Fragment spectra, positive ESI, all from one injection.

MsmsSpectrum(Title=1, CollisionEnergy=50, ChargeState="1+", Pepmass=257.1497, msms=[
    (67.9880, 107),
    (70.0652, 323, "C4H8N+"),
    (84.0808, 701, "C5H10N+"),
    (98.0603, 295, "C5H8NO+"),
    (98.0966, 999, "C6H12N+"),
    (139.0866, 258, "C7H11N2O+"),
    (223.1445, 311)
])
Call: Ion C12H21N2O4+, likely [M+H]+ of C12H20N2O4; structure open. This scan alone may not settle the call. The spectrum may be mixed. Eluted at 14.5 min.
Structure candidates for C12H20N2O4 [M+H]+, most likely first: CCC(C)C(NC(=O)CN1CCCC1=O)C(=O)O 0.09; CC(C)CC(NC(=O)C1CCCN1C=O)C(=O)O (in silico) 0.05; CCC(C)C(NC(=O)C1CCCN1C=O)C(=O)O (in silico) 0.05; CC(C)CC(NC(=O)CN1CCCC1=O)C(=O)O 0.03; not listed 0.78

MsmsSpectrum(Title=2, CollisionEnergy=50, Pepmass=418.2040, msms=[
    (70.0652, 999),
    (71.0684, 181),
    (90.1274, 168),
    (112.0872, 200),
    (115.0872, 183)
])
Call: By mass alone: 112.0872 C5H10N3+, 70.0652 C4H8N+. Often a marker: 70.0652 (proline immonium); isomers are possible. Formula candidates: C26H29ClN3+, score 0.16. Eluted at 14.5 min.

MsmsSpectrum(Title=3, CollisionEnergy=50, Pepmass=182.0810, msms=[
    (44.0467, 247),
    (91.0542, 225, "C7H7+ benzyl/tropylium"),
    (100.1062, 258),
    (119.0494, 430, "C8H7O+"),
    (123.0439, 527, "C7H7O2+"),
    (136.0760, 999, "C8H10NO+ tyrosine immonium"),
    (177.0756, 277)
])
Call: [M+H]+ of C9H11NO3, probably Tyrosine, NC(Cc1ccc(O)cc1)C(=O)O. Likely class: Carboxylic acids and derivatives. Eluted at 14.6 min.
Structure candidates for C9H11NO3 [M+H]+, most likely first: Tyrosine, NC(Cc1ccc(O)cc1)C(=O)O 0.88; not listed 0.12

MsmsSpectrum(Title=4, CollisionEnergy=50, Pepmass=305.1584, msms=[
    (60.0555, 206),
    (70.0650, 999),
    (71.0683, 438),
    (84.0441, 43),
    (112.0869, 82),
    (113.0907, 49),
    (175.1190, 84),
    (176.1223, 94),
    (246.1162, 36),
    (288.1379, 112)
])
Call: By mass alone: 112.0869 C5H10N3+, 70.0650 C4H8N+. Often a marker: 70.0650 (proline immonium); isomers are possible. The spectrum may be mixed. Eluted at 14.6 min.

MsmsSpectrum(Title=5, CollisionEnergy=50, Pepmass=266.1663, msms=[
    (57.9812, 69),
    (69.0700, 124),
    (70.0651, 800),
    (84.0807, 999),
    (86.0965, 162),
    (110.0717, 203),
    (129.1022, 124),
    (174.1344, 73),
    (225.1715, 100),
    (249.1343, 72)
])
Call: By mass alone: 129.1022 C6H13N2O+, 110.0717 C5H8N3+, 86.0965 C5H12N+, 84.0807 C5H10N+, 70.0651 C4H8N+, 69.0700 C5H9+. Often a marker: 110.0717 (histidine immonium), 86.0965 (leucine or isoleucine immonium), 84.0807 (lysine or pipecolate immonium); isomers are possible. Eluted at 14.5 min.

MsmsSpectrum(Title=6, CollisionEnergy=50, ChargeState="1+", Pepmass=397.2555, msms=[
    (83.0604, 31),
    (84.0807, 631, "C5H10N+"),
    (86.0962, 70, "C5H12N+"),
    (95.0604, 70, "C5H7N2+"),
    (110.0712, 853, "C5H8N3+"),
    (129.1023, 208, "C6H13N2O+"),
    (152.1438, 31),
    (156.0767, 999, "C6H10N3O2+"),
    (197.1646, 56, "C11H21N2O+"),
    (269.1607, 76, "C12H21N4O3+")
])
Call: [M+H]+ of C18H32N6O4; a weak lead is CC(C)CC(NC(=O)C(Cc1cnc[nH]1)NC(=O)C(N)CCCCN)C(=O)O or something close to it. Eluted at 14.5 min.

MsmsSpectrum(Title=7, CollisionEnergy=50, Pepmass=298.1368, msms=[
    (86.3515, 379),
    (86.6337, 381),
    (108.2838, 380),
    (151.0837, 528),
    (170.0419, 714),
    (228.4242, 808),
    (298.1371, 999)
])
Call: Best ion formula, uncertain: C11H21N3NaO5+. This scan alone may not settle the call. Eluted at 14.6 min.

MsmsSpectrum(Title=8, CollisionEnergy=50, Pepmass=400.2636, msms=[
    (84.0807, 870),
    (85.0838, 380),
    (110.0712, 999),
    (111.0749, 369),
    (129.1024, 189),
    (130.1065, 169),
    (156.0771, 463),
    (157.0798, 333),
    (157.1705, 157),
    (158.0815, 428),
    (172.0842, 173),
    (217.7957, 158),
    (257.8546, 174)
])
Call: By mass alone: 158.0815 C7H12NO3+, 156.0771 C6H10N3O2+, 129.1024 C6H13N2O+, 110.0712 C5H8N3+, 84.0807 C5H10N+. Often a marker: 110.0712 (histidine immonium), 84.0807 (lysine or pipecolate immonium); isomers are possible. Eluted at 14.5 min.

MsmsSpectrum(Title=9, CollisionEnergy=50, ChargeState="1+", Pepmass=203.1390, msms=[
    (70.0652, 264, "C4H8N+"),
    (86.0963, 999, "C5H12N+"),
    (93.4106, 243),
    (93.4190, 201),
    (160.3019, 230)
])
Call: Ion C9H19N2O3+, likely [M+H]+ of C9H18N2O3; structure open. Likely class: Carboxylic acids and derivatives. This scan alone may not settle the call. Eluted at 14.6 min.
Structure candidates for C9H18N2O3 [M+H]+, most likely first: Ala-Leu, CC(C)CC(NC(=O)C(C)N)C(=O)O 0.33; Ala-Ile, CCC(C)C(NC(=O)C(C)N)C(=O)O 0.06; Leu-ala, CC(C)CC(N)C(=O)NC(C)C(=O)O 0.04; not listed 0.57

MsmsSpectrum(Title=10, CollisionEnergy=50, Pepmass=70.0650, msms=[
    (43.0541, 10, "C3H7+"),
    (68.0493, 7),
    (70.0651, 999, "C4H8N+ (precursor)")
])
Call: Ion formula C4H8N+; adduct and structure open. Possibly formed in the source. Eluted at 14.6 min.

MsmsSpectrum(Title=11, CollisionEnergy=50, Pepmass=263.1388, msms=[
    (60.0444, 285, "C2H6NO+"),
    (60.0556, 71),
    (61.0479, 81),
    (70.0650, 999, "C4H8N+"),
    (71.0685, 193),
    (72.0805, 40),
    (86.0965, 68, "C5H12N+"),
    (108.1282, 31),
    (113.0908, 39),
    (115.0865, 41, "C5H11N2O+"),
    (116.0708, 91, "C5H10NO2+"),
    (116.0903, 53),
    (117.0738, 78),
    (120.0813, 35),
    (130.0614, 43),
    (131.1003, 37),
    (158.0916, 33),
    (159.0959, 67),
    (175.1192, 61),
    (176.1224, 118),
    (245.1444, 31)
])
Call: Ion C14H19N2O3+, likely [M+H]+ of C14H18N2O3; structure open. This scan alone may not settle the call. The spectrum may be mixed. Eluted at 14.5 min.
Structure candidates for C14H18N2O3 [M+H]+, most likely first: Prolylyphenylalanine, O=C(O)C(Cc1ccccc1)NC(=O)C1CCCN1 0.29; not listed 0.71

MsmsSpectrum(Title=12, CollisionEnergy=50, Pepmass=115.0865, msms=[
    (70.0650, 999, "C4H8N+"),
    (74.7283, 32),
    (115.0868, 115, "C5H11N2O+ (precursor)")
])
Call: Ion formula C5H11N2O+; adduct and structure open. Likely class: Carboxylic acids and derivatives. This scan alone may not settle the call. Eluted at 14.6 min.
Structure candidates, most likely first: Ornithine, NCCCC(N)C(=O)O as [M+H-H2O]+ 0.30; prolinamide, NC(=O)C1CCCN1 as [M+H]+ 0.08; 3-methylazetidine-2-carboxamide, CC1CNC1C(N)=O as [M+H]+ 0.04; 3-aminopiperidin-2-one, NC1CCCNC1=O as [M+H]+ 0.04; not listed 0.54

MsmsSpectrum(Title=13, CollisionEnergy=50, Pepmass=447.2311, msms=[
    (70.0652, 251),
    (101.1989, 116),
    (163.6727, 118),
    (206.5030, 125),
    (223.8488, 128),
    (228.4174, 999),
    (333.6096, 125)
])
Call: Best ion formula, uncertain: C16H31N8O7+. This scan alone may not settle the call. Much of the strong signal is not assigned to this ion. Eluted at 14.5 min.

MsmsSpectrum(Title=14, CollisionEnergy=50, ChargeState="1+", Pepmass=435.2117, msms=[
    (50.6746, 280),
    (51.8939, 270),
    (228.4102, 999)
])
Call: Best ion formula, uncertain: C18H32KN6O4+. This ion alone may not settle the call. Much of the strong signal is not assigned to this ion. Eluted at 14.5 min.

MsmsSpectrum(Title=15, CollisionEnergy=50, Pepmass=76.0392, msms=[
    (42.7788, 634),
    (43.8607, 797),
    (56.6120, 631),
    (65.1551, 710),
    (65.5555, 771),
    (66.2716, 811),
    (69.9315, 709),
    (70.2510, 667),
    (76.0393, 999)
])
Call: Best ion formula, uncertain: C2H6NO2+. This scan alone may not settle the call. Much of the strong signal is not assigned to this ion. Eluted at 14.5 min.

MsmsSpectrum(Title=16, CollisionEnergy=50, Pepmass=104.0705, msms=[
    (56.0494, 999, "C3H6N+"),
    (57.0334, 72, "C3H5O+"),
    (58.0651, 72, "C3H8N+"),
    (59.0036, 35),
    (61.0106, 525),
    (69.0332, 44, "C4H5O+"),
    (86.0601, 63, "C4H8NO+"),
    (87.0439, 80, "C4H7O2+"),
    (104.0706, 52, "C4H10NO2+ (precursor)")
])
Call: Ion C4H10NO2+, likely [M+H]+ of C4H9NO2; structure open. Eluted at 14.5 min.
Structure candidates for C4H9NO2 [M+H]+, most likely first: (3-aminooxetan-3-yl)methanol, NC1(CO)COC1 0.11; not listed 0.89

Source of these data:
MS platform: Thermo Orbitrap Exploris 240
Run type: pooled QC
Sample metadata: material: Bacterial cells
Dataset: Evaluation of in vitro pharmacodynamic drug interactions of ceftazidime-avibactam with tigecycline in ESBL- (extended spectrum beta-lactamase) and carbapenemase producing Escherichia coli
